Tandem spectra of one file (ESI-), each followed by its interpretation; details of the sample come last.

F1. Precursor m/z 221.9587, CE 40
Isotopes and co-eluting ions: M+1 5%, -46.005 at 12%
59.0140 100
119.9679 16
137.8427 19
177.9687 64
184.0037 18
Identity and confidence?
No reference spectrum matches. No formula scored well. Neutral losses: CO2 to 177.9687. It comes off at 480 s.

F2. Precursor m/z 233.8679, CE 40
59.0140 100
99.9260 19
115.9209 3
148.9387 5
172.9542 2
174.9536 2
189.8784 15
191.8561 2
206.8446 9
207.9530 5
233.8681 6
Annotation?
Likely inorganic or metal-containing ion. It comes off at 482 s.

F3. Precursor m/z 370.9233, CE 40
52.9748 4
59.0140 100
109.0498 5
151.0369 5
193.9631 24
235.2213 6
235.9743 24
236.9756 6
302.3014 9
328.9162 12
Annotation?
Likely inorganic or metal-containing ion. It comes off at 483 s.

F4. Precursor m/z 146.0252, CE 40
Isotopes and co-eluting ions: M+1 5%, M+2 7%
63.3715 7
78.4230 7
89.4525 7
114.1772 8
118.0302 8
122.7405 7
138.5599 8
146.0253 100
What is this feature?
Composition C8H4NO2-; not identified further. A better scan would help confirm this. It comes off at 476 s.

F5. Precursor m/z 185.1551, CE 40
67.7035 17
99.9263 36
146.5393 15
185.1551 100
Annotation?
Ion formula probably C11H21O2-. A better scan would help confirm this. The spectrum may be mixed. It comes off at 474 s.

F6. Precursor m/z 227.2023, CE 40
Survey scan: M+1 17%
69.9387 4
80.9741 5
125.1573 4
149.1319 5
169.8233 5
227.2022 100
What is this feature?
Likely formula C14H28O2 ([M-H]-, ion C14H27O2-). It comes off at 483 s.

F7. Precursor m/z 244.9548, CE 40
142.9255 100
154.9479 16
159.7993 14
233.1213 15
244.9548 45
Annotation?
Likely inorganic or metal-containing ion. It comes off at 475 s.

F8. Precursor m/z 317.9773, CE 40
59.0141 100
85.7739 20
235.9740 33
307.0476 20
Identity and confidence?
Probably not a sample metabolite as such: salt cluster ion, C6H11NO8PNaK-. A better scan would help confirm this. It comes off at 480 s.

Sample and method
Species: Mus musculus
MS platform: Thermo Q Exactive HF hybrid Orbitrap
Run details: material: anterior cingulate cortex; strain: C57 (wild-type control for Shank3b); genotype: wild type; treatment: WT; sample source: Anterior Cingulate Cortex; chromatography: Reversed phase; Thermo Hypersil GOLD aQ (100 x 2.1mm,1.9um)
Study: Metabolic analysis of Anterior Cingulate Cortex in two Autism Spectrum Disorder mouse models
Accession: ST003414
